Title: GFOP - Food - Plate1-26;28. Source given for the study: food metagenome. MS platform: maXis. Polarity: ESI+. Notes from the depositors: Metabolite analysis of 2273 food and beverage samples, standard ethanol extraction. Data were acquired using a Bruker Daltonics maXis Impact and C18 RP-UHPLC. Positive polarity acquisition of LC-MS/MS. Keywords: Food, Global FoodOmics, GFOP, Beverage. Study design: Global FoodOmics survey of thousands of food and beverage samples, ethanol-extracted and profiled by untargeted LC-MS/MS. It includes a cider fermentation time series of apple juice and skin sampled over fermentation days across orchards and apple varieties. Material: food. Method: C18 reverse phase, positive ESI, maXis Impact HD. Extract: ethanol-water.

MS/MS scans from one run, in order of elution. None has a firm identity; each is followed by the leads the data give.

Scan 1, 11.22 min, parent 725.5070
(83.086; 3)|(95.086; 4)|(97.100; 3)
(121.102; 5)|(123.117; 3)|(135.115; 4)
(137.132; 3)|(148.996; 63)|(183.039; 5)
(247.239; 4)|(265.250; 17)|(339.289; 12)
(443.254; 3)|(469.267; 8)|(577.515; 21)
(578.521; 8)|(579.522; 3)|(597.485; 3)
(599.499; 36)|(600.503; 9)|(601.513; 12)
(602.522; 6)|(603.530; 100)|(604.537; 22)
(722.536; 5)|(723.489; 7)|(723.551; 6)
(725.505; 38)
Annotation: Ion C41H74O8P+, likely [M+H]+ of C41H73O8P; structure open. A better scan would help confirm this.
Ranked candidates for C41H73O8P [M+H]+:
- CCCCCC=CCC=CCCCCCCCC(=O)OCC(COP(=O)(O)OCC)OC(=O)CCCCCCCC=CCC=CCCCCC (30%)
- CCC=CCC=CCC=CCCCCCCCCCC(=O)OC(COC(=O)CCCCCCCC=CCCCCCC)COP(=O)(O)OCC (7%)
- not listed (63%)

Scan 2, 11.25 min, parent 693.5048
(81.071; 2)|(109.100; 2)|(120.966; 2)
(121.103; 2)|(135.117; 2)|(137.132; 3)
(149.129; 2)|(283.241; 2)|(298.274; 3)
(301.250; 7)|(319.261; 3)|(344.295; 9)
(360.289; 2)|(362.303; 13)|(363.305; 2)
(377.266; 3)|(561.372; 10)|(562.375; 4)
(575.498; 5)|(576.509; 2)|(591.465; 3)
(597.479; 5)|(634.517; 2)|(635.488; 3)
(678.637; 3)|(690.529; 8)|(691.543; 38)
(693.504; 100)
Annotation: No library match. No formula scored well. Small ions: 135.117 C10H15+, 121.103 C9H13+, 81.071 C6H9+.

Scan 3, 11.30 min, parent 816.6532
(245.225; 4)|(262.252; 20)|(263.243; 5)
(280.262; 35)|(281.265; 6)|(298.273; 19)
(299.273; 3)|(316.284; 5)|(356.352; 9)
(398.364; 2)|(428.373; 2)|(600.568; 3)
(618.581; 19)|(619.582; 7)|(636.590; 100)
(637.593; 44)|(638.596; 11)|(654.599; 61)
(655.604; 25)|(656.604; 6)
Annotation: Assigned ions: 654.599 C40H80NO5+, 636.590 C40H78NO4+, 280.262 C18H34NO+. A weak lead: HexCer 40:1;O4, C46H89NO10, [M+H]+.

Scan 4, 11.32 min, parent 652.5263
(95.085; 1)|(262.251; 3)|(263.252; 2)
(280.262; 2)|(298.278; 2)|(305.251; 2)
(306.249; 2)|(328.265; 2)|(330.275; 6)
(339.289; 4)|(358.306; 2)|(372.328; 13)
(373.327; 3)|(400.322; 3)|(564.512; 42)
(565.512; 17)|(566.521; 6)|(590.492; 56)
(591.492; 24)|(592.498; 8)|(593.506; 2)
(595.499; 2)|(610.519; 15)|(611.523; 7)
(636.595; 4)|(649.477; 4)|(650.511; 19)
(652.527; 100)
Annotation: Likely inorganic or metal-containing ion.

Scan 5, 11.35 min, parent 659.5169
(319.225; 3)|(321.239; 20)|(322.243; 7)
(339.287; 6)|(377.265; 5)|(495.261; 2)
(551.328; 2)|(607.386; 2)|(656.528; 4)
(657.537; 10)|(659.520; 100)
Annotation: Ion C39H72NaO6+, likely [M+Na]+ of C39H72O6; structure open. Class: Glycerolipids. A better scan would help confirm this.

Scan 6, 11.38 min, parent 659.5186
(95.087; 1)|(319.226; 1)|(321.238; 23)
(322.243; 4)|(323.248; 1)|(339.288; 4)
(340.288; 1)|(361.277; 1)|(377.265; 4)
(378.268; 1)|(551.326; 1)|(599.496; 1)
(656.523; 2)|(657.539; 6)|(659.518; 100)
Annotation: Ion C39H72NaO6+, likely [M+Na]+ of C39H72O6; structure open. Class: Glycerolipids.
Ranked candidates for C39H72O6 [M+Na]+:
- CCCCCCC(O)CC=CCCCCCCCC(=O)OCCCOC(=O)CCCCCCCC=CCC(O)CCCCCC (11%)
- CCCCCCC(O)CC=CCCCCCCCC(=O)OCC(C)OC(=O)CCCCCCCC=CCC(O)CCCCCC (6%)
- not listed (83%)

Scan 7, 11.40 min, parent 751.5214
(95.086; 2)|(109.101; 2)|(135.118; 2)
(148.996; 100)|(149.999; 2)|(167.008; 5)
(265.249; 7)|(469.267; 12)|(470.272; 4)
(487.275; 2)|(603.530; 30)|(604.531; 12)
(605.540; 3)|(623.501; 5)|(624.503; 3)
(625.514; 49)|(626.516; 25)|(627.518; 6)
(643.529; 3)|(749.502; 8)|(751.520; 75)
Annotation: Assigned ions: 265.249 C16H34NaO+, 167.008 C2H9NaO5P+, 148.996 C2H7NaO4P+. Ion C41H77NaO8P+, likely [M+Na]+ of C41H77O8P; structure open. Class: Glycerophospholipids.
Ranked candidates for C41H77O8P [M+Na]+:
- CCCCCCCCC=CCCCCCCCC(=O)OCC(COP(=O)(O)OCC)OC(=O)CCCCCCCC=CCCCCCCCC (30%)
- CCCCCCCCC=CCCCCCCCC(=O)OCC(COP(=O)(OC)OC)OC(=O)CCCCCCCC=CCCCCCCCC (7%)
- not listed (63%)

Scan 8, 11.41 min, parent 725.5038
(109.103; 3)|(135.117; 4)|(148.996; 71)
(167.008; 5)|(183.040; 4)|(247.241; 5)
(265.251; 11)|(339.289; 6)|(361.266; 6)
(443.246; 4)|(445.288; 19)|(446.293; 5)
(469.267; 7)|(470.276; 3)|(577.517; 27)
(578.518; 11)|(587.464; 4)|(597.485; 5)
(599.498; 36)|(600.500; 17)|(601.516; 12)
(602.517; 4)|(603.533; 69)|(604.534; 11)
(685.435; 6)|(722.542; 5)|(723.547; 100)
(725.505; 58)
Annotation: Assigned ions: 603.533 C37H72NaO4+, 148.996 C2H7NaO4P+. Tentative composition C39H75NaO8P+.

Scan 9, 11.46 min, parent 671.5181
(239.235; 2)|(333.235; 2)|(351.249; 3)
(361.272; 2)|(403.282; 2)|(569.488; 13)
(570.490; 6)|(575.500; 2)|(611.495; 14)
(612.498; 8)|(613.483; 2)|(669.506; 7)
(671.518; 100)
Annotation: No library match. Tentative formulas, best first: C37H71N2O8+ (score 0.10, explains 100%). Precursor loses C2H4O2 to 611.495.

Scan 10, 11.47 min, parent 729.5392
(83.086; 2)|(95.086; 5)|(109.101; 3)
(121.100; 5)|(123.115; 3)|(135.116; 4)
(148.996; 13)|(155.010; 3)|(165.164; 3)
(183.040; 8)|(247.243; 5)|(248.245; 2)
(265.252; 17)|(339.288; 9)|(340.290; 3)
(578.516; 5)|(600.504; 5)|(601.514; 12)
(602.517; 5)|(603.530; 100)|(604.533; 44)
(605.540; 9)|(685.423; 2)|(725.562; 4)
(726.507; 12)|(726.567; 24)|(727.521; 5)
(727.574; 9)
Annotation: Main product ions: 339.288 C21H39O3+, 265.252 C18H33O+, 183.040 C5H12O5P+. Ion C41H78O8P+, likely [M+H]+ of C41H77O8P; structure open. Class: Glycerophospholipids.
Ranked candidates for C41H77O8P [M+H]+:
- CCCCCCCCC=CCCCCCCCC(=O)OCC(COP(=O)(O)OCC)OC(=O)CCCCCCCC=CCCCCCCCC (30%)
- CCCCCCCCC=CCCCCCCCC(=O)OCC(COP(=O)(OC)OC)OC(=O)CCCCCCCC=CCCCCCCCC (7%)
- CCCCCCCC=CCCCCCCCC(=O)OCC(COP(=O)(O)OCC)OC(=O)CCCCCCCC=CCCCCCCCCC (5%)
- not listed (58%)

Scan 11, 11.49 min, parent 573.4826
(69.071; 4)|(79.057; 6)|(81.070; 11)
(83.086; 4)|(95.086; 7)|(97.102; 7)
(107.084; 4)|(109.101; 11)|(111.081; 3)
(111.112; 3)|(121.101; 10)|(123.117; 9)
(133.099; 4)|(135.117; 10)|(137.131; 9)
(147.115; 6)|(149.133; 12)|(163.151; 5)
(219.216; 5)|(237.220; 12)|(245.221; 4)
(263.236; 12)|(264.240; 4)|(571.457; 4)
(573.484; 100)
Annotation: Tentative composition C37H65O4+. This spectrum alone may not be enough to confirm it.

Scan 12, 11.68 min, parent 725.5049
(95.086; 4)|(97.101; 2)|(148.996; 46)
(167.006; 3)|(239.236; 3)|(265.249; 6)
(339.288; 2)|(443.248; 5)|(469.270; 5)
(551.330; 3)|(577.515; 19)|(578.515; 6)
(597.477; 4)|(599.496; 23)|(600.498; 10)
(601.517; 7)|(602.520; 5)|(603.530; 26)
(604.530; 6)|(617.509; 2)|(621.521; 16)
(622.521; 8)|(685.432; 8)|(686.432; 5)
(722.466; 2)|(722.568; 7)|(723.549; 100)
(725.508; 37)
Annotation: Fragments: 621.521 C35H74O6P+, 601.517 C37H70NaO4+, 148.996 C2H7NaO4P+. Tentative composition C39H75NaO8P+.

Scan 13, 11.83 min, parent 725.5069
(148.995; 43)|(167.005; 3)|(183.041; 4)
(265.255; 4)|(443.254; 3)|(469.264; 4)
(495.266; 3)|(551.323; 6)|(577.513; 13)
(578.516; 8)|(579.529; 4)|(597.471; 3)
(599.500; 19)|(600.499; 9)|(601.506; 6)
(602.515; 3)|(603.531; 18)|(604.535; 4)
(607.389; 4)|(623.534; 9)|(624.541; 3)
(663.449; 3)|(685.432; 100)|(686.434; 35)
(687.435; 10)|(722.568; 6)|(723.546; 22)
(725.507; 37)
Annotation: Main product ions: 603.531 C37H72NaO4+, 599.500 C37H68NaO4+, 469.264 C23H43NaO6P+, 265.255 C18H33O+. Tentative composition C39H75NaO8P+. Some main peaks are unassigned, so the spectrum may be mixed.

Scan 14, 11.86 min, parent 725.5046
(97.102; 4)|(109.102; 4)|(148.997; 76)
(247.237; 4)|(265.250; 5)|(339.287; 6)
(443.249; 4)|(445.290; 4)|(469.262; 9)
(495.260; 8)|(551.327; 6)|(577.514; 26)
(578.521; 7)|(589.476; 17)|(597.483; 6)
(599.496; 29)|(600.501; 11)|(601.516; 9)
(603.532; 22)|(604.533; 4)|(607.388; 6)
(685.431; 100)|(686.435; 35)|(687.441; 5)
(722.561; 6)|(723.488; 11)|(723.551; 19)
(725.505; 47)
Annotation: Assigned ions: 603.532 C37H72NaO4+, 601.516 C37H70NaO4+, 265.250 C16H34NaO+, 148.997 C2H7NaO4P+. Tentative composition C39H75NaO8P+.
Ranked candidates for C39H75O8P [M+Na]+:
- 1-palmitoyl-2-oleoyl-glycero-3-phosphoethanol, CCCCCCCCC=CCCCCCCCC(=O)OC(COC(=O)CCCCCCCCCCCCCCC)COP(=O)(O)OCC (30%)
- CCCCCCCCC=CCCCCCCCC(=O)OCC(COP(=O)(O)OCC)OC(=O)CCCCCCCCCCCCCCC (10%)
- not listed (60%)

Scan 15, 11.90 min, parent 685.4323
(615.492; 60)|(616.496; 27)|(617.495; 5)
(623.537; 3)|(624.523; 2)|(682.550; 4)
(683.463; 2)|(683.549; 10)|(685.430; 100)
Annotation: Tentative composition C42H63NaO4P+. This ion alone may not settle the call.
